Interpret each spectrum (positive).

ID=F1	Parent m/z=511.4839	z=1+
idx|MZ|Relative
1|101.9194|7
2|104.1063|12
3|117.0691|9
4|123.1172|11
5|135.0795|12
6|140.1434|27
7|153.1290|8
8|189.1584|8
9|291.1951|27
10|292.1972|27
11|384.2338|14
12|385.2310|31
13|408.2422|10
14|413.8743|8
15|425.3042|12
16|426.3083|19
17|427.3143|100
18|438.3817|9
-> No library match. Formula: undetermined. Fragments with one fitting formula: 140.1434 C9H18N+, 123.1172 C9H15+, 117.0691 C9H9+, 104.1063 C5H14NO+. Observed at 28.8 min.

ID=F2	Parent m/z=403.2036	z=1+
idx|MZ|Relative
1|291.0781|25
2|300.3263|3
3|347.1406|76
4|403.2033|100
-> Best ion formula, uncertain: C23H32O4P+. Confidence 0.60. Observed at 28.0 min.
Candidates for C23H31O4P [M+H]+, with the chance of each: 0.20 Cc1cc2c(c(C(C)(C)C)c1)OP(=O)(O)Oc1c(cc(C)cc1C(C)(C)C)C2 | 0.80 other
Annotated peaks: 291.0781 C15H16O4P+ | 347.1406 C19H24O4P+ | 403.2033 C23H32O4P+ (precursor)

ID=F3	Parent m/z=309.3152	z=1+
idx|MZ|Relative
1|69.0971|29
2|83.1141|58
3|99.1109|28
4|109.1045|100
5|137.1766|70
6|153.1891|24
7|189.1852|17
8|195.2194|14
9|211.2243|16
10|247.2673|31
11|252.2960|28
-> Ion formula C21H41O+; adduct and structure open. A better scan would help confirm this. Some main peaks are unassigned, so the spectrum may be mixed. Observed at 29.2 min.

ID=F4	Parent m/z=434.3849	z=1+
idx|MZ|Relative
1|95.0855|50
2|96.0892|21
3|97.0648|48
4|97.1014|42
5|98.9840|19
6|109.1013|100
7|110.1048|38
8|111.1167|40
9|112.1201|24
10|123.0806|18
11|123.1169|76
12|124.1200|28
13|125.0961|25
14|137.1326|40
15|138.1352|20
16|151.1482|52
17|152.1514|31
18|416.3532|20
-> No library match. Formula: undetermined. Fragments with one fitting formula: 151.1482 C11H19+, 137.1326 C10H17+, 123.1169 C9H15+, 111.1167 C8H15+, 109.1013 C8H13+, 97.1014 C7H13+, 95.0855 C7H11+. Observed at 28.5 min.

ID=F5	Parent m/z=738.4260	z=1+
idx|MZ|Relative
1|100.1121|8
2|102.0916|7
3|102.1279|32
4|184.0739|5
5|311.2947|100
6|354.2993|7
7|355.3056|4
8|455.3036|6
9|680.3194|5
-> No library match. Formula: undetermined. Fragments with one fitting formula: 102.1279 C6H16N+, 102.0916 C5H12NO+, 100.1121 C6H14N+. Observed at 28.9 min.

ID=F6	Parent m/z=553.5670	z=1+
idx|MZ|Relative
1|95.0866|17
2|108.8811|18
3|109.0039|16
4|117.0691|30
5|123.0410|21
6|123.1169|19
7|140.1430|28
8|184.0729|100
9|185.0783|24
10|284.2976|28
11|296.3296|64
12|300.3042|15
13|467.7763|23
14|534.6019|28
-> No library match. Formula: undetermined. Fragments with one fitting formula: 140.1430 C9H18N+, 123.1169 C9H15+. Observed at 29.1 min.

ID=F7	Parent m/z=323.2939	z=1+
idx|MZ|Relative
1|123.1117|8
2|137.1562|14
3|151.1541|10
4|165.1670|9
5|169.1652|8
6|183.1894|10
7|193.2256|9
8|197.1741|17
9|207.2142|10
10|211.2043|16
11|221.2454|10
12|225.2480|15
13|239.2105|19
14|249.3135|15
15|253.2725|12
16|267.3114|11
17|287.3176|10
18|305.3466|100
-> Ion formula C21H39O2+; adduct and structure open. A better scan would help confirm this. Some main peaks are unassigned, so the spectrum may be mixed. Observed at 28.5 min.

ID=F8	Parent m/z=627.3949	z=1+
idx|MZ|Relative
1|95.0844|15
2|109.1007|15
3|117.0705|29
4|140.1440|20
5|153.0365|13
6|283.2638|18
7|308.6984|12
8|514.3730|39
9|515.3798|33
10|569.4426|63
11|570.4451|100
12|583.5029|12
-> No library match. Formula: undetermined. Fragments with one fitting formula: 140.1440 C9H18N+, 117.0705 C9H9+, 109.1007 C8H13+. Observed at 28.9 min.

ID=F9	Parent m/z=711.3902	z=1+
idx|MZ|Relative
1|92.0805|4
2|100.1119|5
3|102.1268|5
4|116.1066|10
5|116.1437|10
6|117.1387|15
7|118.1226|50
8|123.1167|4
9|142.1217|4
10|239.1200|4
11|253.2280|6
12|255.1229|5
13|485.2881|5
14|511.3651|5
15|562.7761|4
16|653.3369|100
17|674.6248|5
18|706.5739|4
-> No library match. Formula: undetermined. Fragments with one fitting formula: 118.1226 C6H16NO+, 117.1387 C6H17N2+, 116.1437 C7H18N+, 102.1268 C6H16N+. Observed at 28.4 min.

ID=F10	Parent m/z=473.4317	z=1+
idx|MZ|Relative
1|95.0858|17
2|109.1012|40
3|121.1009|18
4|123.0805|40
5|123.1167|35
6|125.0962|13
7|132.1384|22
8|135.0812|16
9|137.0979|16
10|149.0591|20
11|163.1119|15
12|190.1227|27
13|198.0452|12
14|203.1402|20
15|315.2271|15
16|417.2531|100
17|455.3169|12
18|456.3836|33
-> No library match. Formula: undetermined. Fragments with one fitting formula: 135.0812 C9H11O+, 132.1384 C7H18NO+, 123.1167 C9H15+, 121.1009 C9H13+, 109.1012 C8H13+, 95.0858 C7H11+. Observed at 29.3 min.

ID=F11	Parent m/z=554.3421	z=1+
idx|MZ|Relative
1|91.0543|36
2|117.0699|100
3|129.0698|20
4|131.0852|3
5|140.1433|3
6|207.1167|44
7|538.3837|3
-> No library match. Ranked ion formulas (unconfirmed): C26H53NO9P+ 0.24. Fragments with one fitting formula: 129.0698 C10H9+, 117.0699 C9H9+, 91.0543 C7H7+. Commonly read as 91.0543 (benzyl or tropylium), though other structures fit. Observed at 28.7 min.

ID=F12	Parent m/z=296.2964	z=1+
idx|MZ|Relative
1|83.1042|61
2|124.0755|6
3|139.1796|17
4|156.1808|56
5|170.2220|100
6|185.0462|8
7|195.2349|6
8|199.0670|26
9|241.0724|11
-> Ion formula C19H38NO+; adduct and structure open. A better scan would help confirm this. Some main peaks are unassigned, so the spectrum may be mixed. Observed at 28.0 min.

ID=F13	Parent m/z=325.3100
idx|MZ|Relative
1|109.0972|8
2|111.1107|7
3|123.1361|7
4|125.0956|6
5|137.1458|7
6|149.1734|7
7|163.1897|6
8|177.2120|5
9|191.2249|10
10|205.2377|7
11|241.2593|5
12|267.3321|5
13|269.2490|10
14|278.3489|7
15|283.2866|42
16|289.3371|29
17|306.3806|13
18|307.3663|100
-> Ion formula C21H41O2+; adduct and structure open. A better scan would help confirm this. Some main peaks are unassigned, so the spectrum may be mixed. Observed at 29.2 min.

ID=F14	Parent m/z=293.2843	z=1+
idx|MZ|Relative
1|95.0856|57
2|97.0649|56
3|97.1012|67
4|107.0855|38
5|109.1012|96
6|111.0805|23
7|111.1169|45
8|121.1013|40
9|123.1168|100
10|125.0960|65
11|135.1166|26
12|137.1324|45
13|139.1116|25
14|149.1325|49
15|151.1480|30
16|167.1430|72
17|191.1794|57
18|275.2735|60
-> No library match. Formula: undetermined. Losses from the precursor: H2O to 275.2735. Fragments with one fitting formula: 151.1480 C11H19+, 149.1325 C11H17+, 137.1324 C10H17+, 135.1166 C10H15+, 123.1168 C9H15+, 121.1013 C9H13+, 111.1169 C8H15+, 109.1012 C8H13+, 107.0855 C8H11+, 97.1012 C7H13+, 95.0856 C7H11+. Observed at 29.0 min.

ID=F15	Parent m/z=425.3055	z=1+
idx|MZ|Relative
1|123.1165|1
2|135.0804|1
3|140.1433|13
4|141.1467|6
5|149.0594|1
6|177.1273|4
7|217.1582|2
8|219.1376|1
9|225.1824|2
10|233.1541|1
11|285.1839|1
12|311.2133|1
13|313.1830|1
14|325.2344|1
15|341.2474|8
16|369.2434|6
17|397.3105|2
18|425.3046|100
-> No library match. Formula: undetermined. Losses from the precursor: CO to 397.3105, C4H8 to 369.2434. Fragments with one fitting formula: 140.1433 C9H18N+. Observed at 28.8 min.

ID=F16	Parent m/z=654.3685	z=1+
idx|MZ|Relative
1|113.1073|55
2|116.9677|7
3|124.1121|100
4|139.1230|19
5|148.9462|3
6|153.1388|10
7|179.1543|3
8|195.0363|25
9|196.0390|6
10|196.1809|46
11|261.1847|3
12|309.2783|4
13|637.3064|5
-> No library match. Formula: undetermined. Fragments with one fitting formula: 153.1388 C9H17N2+, 139.1230 C8H15N2+, 124.1121 C8H14N+, 113.1073 C6H13N2+. Observed at 28.1 min.

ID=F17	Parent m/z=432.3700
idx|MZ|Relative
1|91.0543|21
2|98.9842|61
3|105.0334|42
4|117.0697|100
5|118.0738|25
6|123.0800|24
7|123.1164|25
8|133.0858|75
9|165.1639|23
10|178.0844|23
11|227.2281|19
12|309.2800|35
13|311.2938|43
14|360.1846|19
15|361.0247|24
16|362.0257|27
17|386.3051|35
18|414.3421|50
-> Best ion formula, uncertain: C24H50NO5+. A better scan would help confirm this. Confidence 0.59. Observed at 28.7 min.
Annotated peaks: 91.0543 C7H7+ | 105.0334 C7H5O+ | 117.0697 C9H9+ | 123.0800 C8H11O+ | 123.1164 C9H15+ | 165.1639 C12H21+ | 311.2938 C20H39O2+

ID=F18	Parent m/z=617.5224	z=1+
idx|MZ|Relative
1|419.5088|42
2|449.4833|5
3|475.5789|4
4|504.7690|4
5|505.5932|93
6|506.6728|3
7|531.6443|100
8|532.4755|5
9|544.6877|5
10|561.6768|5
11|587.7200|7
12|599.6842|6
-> Reads as inorganic or metal-containing ion. A better scan would help confirm this. Confidence 0.78. Observed at 28.1 min.

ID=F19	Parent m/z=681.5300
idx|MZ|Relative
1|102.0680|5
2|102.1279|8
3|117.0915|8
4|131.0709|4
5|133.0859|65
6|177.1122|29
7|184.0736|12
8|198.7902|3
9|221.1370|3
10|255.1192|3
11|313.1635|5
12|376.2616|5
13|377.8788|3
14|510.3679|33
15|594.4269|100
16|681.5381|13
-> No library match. Ranked ion formulas (unconfirmed): C37H75N2NaO5P+ 0.09. Fragments with one fitting formula: 117.0915 C6H13O2+, 102.1279 C6H16N+. Observed at 28.2 min.

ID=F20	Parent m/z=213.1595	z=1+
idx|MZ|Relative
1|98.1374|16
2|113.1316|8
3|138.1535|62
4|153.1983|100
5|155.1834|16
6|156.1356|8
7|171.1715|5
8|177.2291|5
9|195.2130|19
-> Ion formula C11H21N2O2+; adduct and structure open. A better scan would help confirm this. Some main peaks are unassigned, so the spectrum may be mixed. Observed at 28.6 min.

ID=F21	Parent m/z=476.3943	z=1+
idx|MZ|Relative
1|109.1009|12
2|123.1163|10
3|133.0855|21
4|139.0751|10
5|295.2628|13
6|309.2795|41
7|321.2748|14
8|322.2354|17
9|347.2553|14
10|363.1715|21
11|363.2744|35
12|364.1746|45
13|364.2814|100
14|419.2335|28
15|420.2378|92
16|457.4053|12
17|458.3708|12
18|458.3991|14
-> Best ion formula, uncertain: C26H54NO6+. A better scan would help confirm this. Observed at 27.9 min.

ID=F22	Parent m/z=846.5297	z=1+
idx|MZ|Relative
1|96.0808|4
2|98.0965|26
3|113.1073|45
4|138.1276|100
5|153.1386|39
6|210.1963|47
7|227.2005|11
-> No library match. Formula: undetermined. Fragments with one fitting formula: 153.1386 C9H17N2+, 138.1276 C9H16N+, 113.1073 C6H13N2+, 98.0965 C6H12N+. Observed at 28.3 min.

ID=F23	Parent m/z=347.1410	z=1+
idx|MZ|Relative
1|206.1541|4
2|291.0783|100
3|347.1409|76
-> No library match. Ranked ion formulas (unconfirmed): C18H23N2O3S+ 0.15. Losses from the precursor: C4H8 to 291.0783. Observed at 28.1 min.

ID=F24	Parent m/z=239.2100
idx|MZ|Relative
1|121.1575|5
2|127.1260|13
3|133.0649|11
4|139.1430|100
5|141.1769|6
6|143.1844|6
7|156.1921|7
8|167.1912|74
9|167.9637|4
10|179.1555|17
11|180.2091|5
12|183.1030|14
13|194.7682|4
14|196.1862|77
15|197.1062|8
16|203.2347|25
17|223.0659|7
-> Ion formula C14H27N2O+; adduct and structure open. A better scan would help confirm this. Some main peaks are unassigned, so the spectrum may be mixed. Observed at 29.1 min.

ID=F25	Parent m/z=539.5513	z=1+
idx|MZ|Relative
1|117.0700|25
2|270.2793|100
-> Best ion formula, uncertain: C34H71N2O2+. Confidence 0.83. Observed at 29.0 min.
Annotated peaks: 117.0700 C9H9+ | 270.2793 C17H36NO+

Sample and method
Species: Homo sapiens
MS platform: LTQ Orbitrap Velos
Method: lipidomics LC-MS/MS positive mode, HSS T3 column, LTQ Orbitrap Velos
Treatment: mock infection
Material: primary human airway epithelial cells
Time: 48 h
Project: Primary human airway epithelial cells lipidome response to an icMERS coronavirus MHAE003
